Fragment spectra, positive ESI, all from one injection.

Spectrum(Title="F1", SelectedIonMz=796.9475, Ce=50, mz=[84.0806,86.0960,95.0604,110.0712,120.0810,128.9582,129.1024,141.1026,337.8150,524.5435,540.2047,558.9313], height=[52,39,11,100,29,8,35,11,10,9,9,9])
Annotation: Low-mass fragments fit 129.1024 C6H13N2O+, 120.0810 C8H10N+, 110.0712 C5H8N3+, 95.0604 C5H7N2+, 86.0960 C5H12N+, 84.0806 C5H10N+. Commonly read as 120.0810 (phenylalanine immonium), 110.0712 (histidine immonium), 86.0960 (leucine or isoleucine immonium), though other structures fit. The spectrum may be mixed. It comes off at 13.8 min.

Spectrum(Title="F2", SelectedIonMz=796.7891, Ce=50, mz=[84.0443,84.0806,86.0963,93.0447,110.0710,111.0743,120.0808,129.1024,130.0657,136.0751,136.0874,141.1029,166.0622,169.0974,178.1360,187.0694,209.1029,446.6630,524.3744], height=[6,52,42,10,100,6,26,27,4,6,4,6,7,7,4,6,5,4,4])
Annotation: Low-mass fragments fit 169.0974 C8H13N2O2+, 136.0751 C8H10NO+, 129.1024 C6H13N2O+, 120.0808 C8H10N+, 110.0710 C5H8N3+, 93.0447 C5H5N2+, 86.0963 C5H12N+, 84.0806 C5H10N+, 84.0443 C4H6NO+. Commonly read as 120.0808 (phenylalanine immonium), 110.0710 (histidine immonium), 86.0963 (leucine or isoleucine immonium), though other structures fit. It comes off at 14.0 min.

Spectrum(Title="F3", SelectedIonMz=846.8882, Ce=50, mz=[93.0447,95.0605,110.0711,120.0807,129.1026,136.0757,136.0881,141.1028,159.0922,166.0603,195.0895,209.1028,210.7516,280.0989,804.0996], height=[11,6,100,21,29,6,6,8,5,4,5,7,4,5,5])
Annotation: Low-mass fragments fit 136.0757 C8H10NO+, 129.1026 C6H13N2O+, 120.0807 C8H10N+, 110.0711 C5H8N3+, 95.0605 C5H7N2+, 93.0447 C5H5N2+. Commonly read as 120.0807 (phenylalanine immonium), 110.0711 (histidine immonium), though other structures fit. It comes off at 15.3 min.

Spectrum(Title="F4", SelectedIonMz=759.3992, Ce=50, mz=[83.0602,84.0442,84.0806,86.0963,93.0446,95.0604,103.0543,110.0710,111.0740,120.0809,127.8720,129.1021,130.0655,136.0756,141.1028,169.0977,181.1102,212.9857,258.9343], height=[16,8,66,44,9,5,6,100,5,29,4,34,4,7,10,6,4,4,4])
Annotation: Low-mass fragments fit 136.0756 C8H10NO+, 129.1021 C6H13N2O+, 120.0809 C8H10N+, 110.0710 C5H8N3+, 103.0543 C8H7+, 95.0604 C5H7N2+, 93.0446 C5H5N2+, 86.0963 C5H12N+, 84.0806 C5H10N+, 84.0442 C4H6NO+, 83.0602 C4H7N2+. Commonly read as 120.0809 (phenylalanine immonium), 110.0710 (histidine immonium), 86.0963 (leucine or isoleucine immonium), though other structures fit. The spectrum may be mixed. It comes off at 15.5 min.

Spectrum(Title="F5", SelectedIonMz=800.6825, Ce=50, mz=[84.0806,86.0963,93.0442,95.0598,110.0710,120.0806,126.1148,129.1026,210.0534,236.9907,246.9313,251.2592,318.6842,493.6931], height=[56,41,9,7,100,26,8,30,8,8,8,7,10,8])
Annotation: Low-mass fragments fit 120.0806 C8H10N+, 110.0710 C5H8N3+, 93.0442 C5H5N2+, 86.0963 C5H12N+, 84.0806 C5H10N+. Commonly read as 120.0806 (phenylalanine immonium), 110.0710 (histidine immonium), 86.0963 (leucine or isoleucine immonium), though other structures fit. The spectrum may be mixed. It comes off at 15.6 min.

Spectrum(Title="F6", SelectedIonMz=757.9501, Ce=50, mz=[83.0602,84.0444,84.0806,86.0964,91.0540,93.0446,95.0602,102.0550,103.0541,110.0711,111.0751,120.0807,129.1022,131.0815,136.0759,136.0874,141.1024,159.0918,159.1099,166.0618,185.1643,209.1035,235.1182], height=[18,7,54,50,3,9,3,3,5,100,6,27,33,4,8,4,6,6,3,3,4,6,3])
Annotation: Low-mass fragments fit 159.0918 C10H11N2+, 141.1024 C7H13N2O+, 136.0759 C8H10NO+, 129.1022 C6H13N2O+, 120.0807 C8H10N+, 110.0711 C5H8N3+, 103.0541 C8H7+, 93.0446 C5H5N2+, 86.0964 C5H12N+, 84.0806 C5H10N+, 84.0444 C4H6NO+, 83.0602 C4H7N2+. Commonly read as 120.0807 (phenylalanine immonium), 110.0711 (histidine immonium), 86.0964 (leucine or isoleucine immonium), though other structures fit. The spectrum may be mixed. It comes off at 15.7 min.

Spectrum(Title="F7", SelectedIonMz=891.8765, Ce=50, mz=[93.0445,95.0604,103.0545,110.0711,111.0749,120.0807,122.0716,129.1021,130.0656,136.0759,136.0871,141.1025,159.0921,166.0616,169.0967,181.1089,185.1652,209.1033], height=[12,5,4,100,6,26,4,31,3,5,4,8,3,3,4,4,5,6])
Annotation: Low-mass fragments fit 141.1025 C7H13N2O+, 136.0759 C8H10NO+, 129.1021 C6H13N2O+, 120.0807 C8H10N+, 110.0711 C5H8N3+, 93.0445 C5H5N2+. Commonly read as 120.0807 (phenylalanine immonium), 110.0711 (histidine immonium), though other structures fit. The spectrum may be mixed. It comes off at 16.0 min.

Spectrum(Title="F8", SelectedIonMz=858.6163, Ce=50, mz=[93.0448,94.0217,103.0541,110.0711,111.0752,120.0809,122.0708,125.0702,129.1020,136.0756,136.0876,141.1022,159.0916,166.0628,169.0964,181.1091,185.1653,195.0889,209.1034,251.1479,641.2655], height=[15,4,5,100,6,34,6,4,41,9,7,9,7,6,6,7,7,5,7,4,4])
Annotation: Low-mass fragments fit 159.0916 C10H11N2+, 141.1022 C7H13N2O+, 136.0756 C8H10NO+, 129.1020 C6H13N2O+, 122.0708 C6H8N3+, 120.0809 C8H10N+, 110.0711 C5H8N3+, 103.0541 C8H7+, 93.0448 C5H5N2+. Commonly read as 120.0809 (phenylalanine immonium), 110.0711 (histidine immonium), though other structures fit. The spectrum may be mixed. It comes off at 16.0 min.

Spectrum(Title="F9", SelectedIonMz=184.0729, Ce=50, mz=[86.0965,114.4719,124.9996,184.0731], height=[100,17,83,85], assignment=["C5H12N+ (H3PO4 lost)","","C2H6O4P+ (C3H9N lost)","C5H15NO4P+ (precursor)"])
Annotation: Composition C5H15NO4P+; not identified further. It comes off at 16.3 min.

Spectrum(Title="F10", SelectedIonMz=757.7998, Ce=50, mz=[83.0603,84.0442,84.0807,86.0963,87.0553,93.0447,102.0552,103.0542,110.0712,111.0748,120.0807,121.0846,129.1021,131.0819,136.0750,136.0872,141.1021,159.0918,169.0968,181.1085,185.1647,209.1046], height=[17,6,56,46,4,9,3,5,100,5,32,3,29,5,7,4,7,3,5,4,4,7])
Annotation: Low-mass fragments fit 141.1021 C7H13N2O+, 129.1021 C6H13N2O+, 120.0807 C8H10N+, 110.0712 C5H8N3+, 103.0542 C8H7+, 93.0447 C5H5N2+, 86.0963 C5H12N+, 84.0807 C5H10N+, 84.0442 C4H6NO+, 83.0603 C4H7N2+. Commonly read as 120.0807 (phenylalanine immonium), 110.0712 (histidine immonium), 86.0963 (leucine or isoleucine immonium), though other structures fit. It comes off at 16.3 min.

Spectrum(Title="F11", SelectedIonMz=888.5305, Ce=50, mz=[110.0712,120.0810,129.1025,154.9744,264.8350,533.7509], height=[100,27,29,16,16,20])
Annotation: Low-mass fragments fit 129.1025 C6H13N2O+, 120.0810 C8H10N+, 110.0712 C5H8N3+. Commonly read as 120.0810 (phenylalanine immonium), 110.0712 (histidine immonium), though other structures fit. The spectrum may be mixed. It comes off at 16.5 min.

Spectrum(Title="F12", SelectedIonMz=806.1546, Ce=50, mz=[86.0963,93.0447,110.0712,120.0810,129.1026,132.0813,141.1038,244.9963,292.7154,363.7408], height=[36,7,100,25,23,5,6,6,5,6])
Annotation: Low-mass fragments fit 129.1026 C6H13N2O+, 120.0810 C8H10N+, 110.0712 C5H8N3+, 93.0447 C5H5N2+, 86.0963 C5H12N+. Commonly read as 120.0810 (phenylalanine immonium), 110.0712 (histidine immonium), 86.0963 (leucine or isoleucine immonium), though other structures fit. The spectrum may be mixed. It comes off at 16.6 min.

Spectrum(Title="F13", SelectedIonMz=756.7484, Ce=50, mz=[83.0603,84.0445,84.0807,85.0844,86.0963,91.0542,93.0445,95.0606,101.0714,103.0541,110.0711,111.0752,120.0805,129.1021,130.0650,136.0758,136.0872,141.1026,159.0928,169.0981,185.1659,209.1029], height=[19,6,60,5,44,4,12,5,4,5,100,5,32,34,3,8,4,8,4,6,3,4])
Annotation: Low-mass fragments fit 136.0758 C8H10NO+, 129.1021 C6H13N2O+, 120.0805 C8H10N+, 110.0711 C5H8N3+, 103.0541 C8H7+, 95.0606 C5H7N2+, 93.0445 C5H5N2+, 86.0963 C5H12N+, 84.0807 C5H10N+, 84.0445 C4H6NO+, 83.0603 C4H7N2+. Commonly read as 120.0805 (phenylalanine immonium), 110.0711 (histidine immonium), 86.0963 (leucine or isoleucine immonium), though other structures fit. The spectrum may be mixed. It comes off at 16.6 min.

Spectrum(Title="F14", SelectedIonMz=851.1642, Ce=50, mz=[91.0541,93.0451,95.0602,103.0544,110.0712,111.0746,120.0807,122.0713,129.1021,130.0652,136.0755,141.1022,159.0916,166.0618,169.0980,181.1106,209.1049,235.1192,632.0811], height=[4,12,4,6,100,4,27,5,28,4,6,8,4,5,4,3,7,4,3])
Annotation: Low-mass fragments fit 141.1022 C7H13N2O+, 136.0755 C8H10NO+, 129.1021 C6H13N2O+, 120.0807 C8H10N+, 110.0712 C5H8N3+, 103.0544 C8H7+, 93.0451 C5H5N2+. Commonly read as 120.0807 (phenylalanine immonium), 110.0712 (histidine immonium), though other structures fit. It comes off at 16.7 min.

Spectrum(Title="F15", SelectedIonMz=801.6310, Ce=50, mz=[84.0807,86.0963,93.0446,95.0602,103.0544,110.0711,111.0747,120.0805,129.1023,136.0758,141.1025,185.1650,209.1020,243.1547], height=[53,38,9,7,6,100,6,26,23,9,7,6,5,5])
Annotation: Low-mass fragments fit 141.1025 C7H13N2O+, 136.0758 C8H10NO+, 129.1023 C6H13N2O+, 120.0805 C8H10N+, 110.0711 C5H8N3+, 103.0544 C8H7+, 95.0602 C5H7N2+, 93.0446 C5H5N2+, 86.0963 C5H12N+, 84.0807 C5H10N+. Commonly read as 120.0805 (phenylalanine immonium), 110.0711 (histidine immonium), 86.0963 (leucine or isoleucine immonium), though other structures fit. The spectrum may be mixed. It comes off at 16.9 min.

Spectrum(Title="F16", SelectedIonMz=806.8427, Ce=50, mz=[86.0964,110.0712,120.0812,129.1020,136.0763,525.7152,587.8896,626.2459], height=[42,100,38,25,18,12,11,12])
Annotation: Low-mass fragments fit 129.1020 C6H13N2O+, 110.0712 C5H8N3+, 86.0964 C5H12N+. Commonly read as 110.0712 (histidine immonium), 86.0964 (leucine or isoleucine immonium), though other structures fit. The spectrum may be mixed. It comes off at 17.0 min.

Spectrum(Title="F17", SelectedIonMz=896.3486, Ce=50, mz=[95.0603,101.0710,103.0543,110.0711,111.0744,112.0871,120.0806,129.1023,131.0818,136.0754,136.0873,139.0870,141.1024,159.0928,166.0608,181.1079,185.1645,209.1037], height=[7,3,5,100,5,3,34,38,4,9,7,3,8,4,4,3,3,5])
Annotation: Low-mass fragments fit 141.1024 C7H13N2O+, 136.0754 C8H10NO+, 129.1023 C6H13N2O+, 120.0806 C8H10N+, 110.0711 C5H8N3+, 103.0543 C8H7+, 95.0603 C5H7N2+. Commonly read as 120.0806 (phenylalanine immonium), 110.0711 (histidine immonium), though other structures fit. The spectrum may be mixed. It comes off at 17.3 min.

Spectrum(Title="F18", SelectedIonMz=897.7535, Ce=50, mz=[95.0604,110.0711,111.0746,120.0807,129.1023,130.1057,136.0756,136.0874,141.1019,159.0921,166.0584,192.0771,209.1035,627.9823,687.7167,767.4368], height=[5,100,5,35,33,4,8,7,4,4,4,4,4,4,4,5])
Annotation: Low-mass fragments fit 136.0756 C8H10NO+, 129.1023 C6H13N2O+, 120.0807 C8H10N+, 110.0711 C5H8N3+, 95.0604 C5H7N2+. Commonly read as 120.0807 (phenylalanine immonium), 110.0711 (histidine immonium), though other structures fit. The spectrum may be mixed. It comes off at 17.3 min.

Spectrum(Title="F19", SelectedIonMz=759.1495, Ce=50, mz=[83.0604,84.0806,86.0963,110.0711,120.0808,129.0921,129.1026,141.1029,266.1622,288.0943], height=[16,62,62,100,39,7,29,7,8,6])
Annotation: Low-mass fragments fit 120.0808 C8H10N+, 110.0711 C5H8N3+, 86.0963 C5H12N+, 84.0806 C5H10N+, 83.0604 C4H7N2+. Commonly read as 120.0808 (phenylalanine immonium), 110.0711 (histidine immonium), 86.0963 (leucine or isoleucine immonium), though other structures fit. The spectrum may be mixed. It comes off at 17.4 min.

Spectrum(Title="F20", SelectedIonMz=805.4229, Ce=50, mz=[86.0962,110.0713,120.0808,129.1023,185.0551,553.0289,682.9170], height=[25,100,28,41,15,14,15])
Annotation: Low-mass fragments fit 129.1023 C6H13N2O+, 120.0808 C8H10N+, 110.0713 C5H8N3+, 86.0962 C5H12N+. Commonly read as 120.0808 (phenylalanine immonium), 110.0713 (histidine immonium), 86.0962 (leucine or isoleucine immonium), though other structures fit. The spectrum may be mixed. It comes off at 17.5 min.

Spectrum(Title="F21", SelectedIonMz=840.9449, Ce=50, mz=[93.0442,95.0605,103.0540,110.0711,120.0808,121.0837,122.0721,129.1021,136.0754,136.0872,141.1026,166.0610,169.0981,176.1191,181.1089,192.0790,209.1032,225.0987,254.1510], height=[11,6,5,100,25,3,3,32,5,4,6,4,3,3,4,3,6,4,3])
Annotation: Low-mass fragments fit 136.0754 C8H10NO+, 129.1021 C6H13N2O+, 120.0808 C8H10N+, 110.0711 C5H8N3+, 95.0605 C5H7N2+, 93.0442 C5H5N2+. Commonly read as 120.0808 (phenylalanine immonium), 110.0711 (histidine immonium), though other structures fit. The spectrum may be mixed. It comes off at 17.6 min.

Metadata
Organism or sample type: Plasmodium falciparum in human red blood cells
Acquired on: Thermo Orbitrap Exploris 240
Material: red blood cells
Time: 8 h
Strain: PfD7-GFP
Health: infected
Treatment: vehicle (DMSO)
Run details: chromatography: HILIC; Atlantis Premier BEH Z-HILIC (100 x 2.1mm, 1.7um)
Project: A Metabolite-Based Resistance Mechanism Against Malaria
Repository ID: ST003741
